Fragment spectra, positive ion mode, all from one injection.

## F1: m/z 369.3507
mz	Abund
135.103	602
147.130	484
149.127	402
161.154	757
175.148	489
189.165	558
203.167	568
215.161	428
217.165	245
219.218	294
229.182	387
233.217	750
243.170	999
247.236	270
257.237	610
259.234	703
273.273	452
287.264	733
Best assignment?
Tentative composition C27H45+. This scan alone may not settle the call. Some main peaks are unassigned, so the spectrum may be mixed. Retention 29.4 min.

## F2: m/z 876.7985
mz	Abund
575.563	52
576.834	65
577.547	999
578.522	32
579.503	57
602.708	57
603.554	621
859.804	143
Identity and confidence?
Composition C55H106NO6+; not identified further. This scan alone may not settle the call. Retention 29.4 min.

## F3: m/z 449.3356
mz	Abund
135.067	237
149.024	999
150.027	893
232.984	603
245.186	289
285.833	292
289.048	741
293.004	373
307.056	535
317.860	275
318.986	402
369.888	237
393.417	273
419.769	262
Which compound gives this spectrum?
Tentative composition C26H45N2O4+. This scan alone may not settle the call. Retention 29.5 min.

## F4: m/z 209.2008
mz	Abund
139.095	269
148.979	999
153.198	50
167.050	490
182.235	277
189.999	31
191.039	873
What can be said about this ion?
Composition C13H25N2+; not identified further. This scan alone may not settle the call. Some main peaks are unassigned, so the spectrum may be mixed. Retention 29.5 min.

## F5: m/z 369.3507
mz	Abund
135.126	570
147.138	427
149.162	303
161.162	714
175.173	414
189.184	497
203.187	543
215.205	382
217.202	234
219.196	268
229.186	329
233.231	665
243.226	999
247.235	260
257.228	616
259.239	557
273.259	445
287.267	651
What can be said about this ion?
Composition C27H45+; not identified further. This scan alone may not settle the call. Some main peaks are unassigned, so the spectrum may be mixed. Retention 29.6 min.

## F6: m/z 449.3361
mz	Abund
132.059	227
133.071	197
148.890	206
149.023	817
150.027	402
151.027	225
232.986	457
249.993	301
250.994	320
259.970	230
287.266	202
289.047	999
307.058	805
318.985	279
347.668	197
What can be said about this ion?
Tentative composition C26H45N2O4+. This scan alone may not settle the call. Retention 29.6 min.

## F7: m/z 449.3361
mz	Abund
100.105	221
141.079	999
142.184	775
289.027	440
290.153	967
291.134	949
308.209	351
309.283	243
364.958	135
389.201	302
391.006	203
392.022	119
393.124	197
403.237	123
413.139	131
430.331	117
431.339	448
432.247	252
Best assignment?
Tentative composition C26H45N2O4+. This scan alone may not settle the call. Some main peaks are unassigned, so the spectrum may be mixed. Retention 29.7 min.

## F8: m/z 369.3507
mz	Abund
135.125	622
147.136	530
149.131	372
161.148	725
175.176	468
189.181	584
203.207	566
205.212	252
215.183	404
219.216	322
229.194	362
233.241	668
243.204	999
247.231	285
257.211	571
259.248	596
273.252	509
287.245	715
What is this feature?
Tentative composition C27H45+. This scan alone may not settle the call. Some main peaks are unassigned, so the spectrum may be mixed. Retention 29.9 min.

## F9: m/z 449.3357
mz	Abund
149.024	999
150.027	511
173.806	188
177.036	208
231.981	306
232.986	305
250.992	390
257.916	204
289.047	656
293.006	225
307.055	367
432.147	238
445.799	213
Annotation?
Tentative composition C26H45N2O4+. This scan alone may not settle the call. Retention 29.9 min.

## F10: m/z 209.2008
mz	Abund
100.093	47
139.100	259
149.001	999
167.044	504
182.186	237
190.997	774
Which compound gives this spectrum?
Composition C13H25N2+; not identified further. This scan alone may not settle the call. Some main peaks are unassigned, so the spectrum may be mixed. Retention 30.0 min.

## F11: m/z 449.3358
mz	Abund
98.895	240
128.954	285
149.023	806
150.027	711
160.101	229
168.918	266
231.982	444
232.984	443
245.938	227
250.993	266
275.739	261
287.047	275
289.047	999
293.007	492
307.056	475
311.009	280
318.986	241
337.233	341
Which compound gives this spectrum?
Tentative composition C26H45N2O4+. This scan alone may not settle the call. Retention 30.1 min.

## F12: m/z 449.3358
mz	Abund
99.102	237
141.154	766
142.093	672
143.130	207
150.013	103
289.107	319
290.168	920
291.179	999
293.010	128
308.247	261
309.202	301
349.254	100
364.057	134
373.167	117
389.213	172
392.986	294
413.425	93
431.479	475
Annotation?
Tentative composition C26H45N2O4+. This scan alone may not settle the call. Some main peaks are unassigned, so the spectrum may be mixed. Retention 30.1 min.

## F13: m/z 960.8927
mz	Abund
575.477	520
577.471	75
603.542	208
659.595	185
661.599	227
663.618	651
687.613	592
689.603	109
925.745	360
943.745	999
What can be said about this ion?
Composition C61H118NO6+; not identified further. This scan alone may not settle the call. Retention 30.1 min.

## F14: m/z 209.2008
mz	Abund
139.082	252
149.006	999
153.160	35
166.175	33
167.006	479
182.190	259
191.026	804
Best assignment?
Composition C13H25N2+; not identified further. This scan alone may not settle the call. Some main peaks are unassigned, so the spectrum may be mixed. Retention 30.2 min.

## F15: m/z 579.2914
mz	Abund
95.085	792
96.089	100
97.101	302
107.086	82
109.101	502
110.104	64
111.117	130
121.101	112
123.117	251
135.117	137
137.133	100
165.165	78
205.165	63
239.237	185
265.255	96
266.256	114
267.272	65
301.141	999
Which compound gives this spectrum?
Tentative composition C32H44NaO8+. Retention 30.2 min.
Fragment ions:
- 301.141 C16H22NaO4+
- 239.237 C16H31O+
- 165.165 C12H21+
- 137.133 C10H17+
- 135.117 C10H15+
- 123.117 C9H15+
- 121.101 C9H13+
- 111.117 C8H15+
- 109.101 C8H13+
- 107.086 C8H11+
- 97.101 C7H13+
- 95.085 C7H11+

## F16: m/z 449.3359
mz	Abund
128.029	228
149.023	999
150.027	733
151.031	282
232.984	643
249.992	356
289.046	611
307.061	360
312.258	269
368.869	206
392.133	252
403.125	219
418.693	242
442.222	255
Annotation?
Tentative composition C26H45N2O4+. This scan alone may not settle the call. Retention 30.3 min.

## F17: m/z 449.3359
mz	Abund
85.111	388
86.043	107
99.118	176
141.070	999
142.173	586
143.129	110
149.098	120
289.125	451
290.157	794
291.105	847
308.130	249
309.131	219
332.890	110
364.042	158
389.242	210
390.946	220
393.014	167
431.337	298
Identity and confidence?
Tentative composition C26H45N2O4+. Some main peaks are unassigned, so the spectrum may be mixed. Retention 30.3 min.

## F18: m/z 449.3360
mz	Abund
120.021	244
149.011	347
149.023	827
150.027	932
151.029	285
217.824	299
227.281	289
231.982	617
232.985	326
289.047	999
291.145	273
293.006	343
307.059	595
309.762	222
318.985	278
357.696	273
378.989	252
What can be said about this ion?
Tentative composition C26H45N2O4+. This scan alone may not settle the call. Retention 30.5 min.

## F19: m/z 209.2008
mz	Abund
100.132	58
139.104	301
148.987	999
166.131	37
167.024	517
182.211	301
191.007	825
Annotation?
Reads as siloxane background ion. This scan alone may not settle the call. Retention 30.6 min.

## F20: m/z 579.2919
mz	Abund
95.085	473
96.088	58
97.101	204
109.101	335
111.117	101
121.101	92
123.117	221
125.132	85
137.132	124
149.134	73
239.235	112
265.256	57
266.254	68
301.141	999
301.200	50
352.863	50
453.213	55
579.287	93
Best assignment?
Tentative composition C32H44NaO8+. Retention 30.6 min.
Fragment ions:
- 579.287 C32H44NaO8+ precursor
- 301.200 C16H29O5+
- 301.141 C16H22NaO4+
- 137.132 C10H17+
- 125.132 C9H17+
- 123.117 C9H15+
- 121.101 C9H13+
- 111.117 C8H15+
- 109.101 C8H13+
- 97.101 C7H13+
- 95.085 C7H11+

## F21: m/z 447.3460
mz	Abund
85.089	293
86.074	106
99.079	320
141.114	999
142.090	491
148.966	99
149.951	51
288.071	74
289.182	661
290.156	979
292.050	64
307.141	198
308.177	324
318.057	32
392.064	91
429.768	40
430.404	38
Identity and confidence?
Tentative composition C28H47O4+. This scan alone may not settle the call. Some main peaks are unassigned, so the spectrum may be mixed. Retention 30.6 min.

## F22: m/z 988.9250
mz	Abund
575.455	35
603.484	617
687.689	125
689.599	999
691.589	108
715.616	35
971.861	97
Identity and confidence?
Composition C63H122NO6+; not identified further. This scan alone may not settle the call. Retention 30.8 min.

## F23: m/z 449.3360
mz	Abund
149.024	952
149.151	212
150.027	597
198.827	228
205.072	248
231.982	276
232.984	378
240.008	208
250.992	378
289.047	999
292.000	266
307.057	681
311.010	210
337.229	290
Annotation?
Tentative composition C26H45N2O4+. This scan alone may not settle the call. Retention 30.8 min.

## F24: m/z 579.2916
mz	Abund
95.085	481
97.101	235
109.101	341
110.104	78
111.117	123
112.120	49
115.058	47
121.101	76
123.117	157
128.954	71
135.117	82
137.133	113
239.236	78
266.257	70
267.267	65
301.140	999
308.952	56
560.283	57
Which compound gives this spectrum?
Tentative composition C32H44NaO8+. Retention 30.9 min.
Fragment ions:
- 301.140 C16H22NaO4+
- 239.236 C16H31O+
- 137.133 C10H17+
- 135.117 C10H15+
- 123.117 C9H15+
- 121.101 C9H13+
- 111.117 C8H15+
- 109.101 C8H13+
- 97.101 C7H13+
- 95.085 C7H11+

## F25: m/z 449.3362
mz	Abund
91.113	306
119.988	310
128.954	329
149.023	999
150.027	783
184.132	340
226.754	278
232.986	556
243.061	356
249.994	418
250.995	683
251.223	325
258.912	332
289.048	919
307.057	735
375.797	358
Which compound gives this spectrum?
Tentative composition C26H45N2O4+. Retention 31.0 min.

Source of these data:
Sample origin: Homo sapiens
Study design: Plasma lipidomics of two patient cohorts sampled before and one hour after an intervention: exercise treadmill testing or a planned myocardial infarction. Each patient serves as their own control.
Sample metadata: extract: modified Folch chloroform/methanol; method: LC-MS positive mode, Orbitrap Velos, CSH column; material: plasma
Data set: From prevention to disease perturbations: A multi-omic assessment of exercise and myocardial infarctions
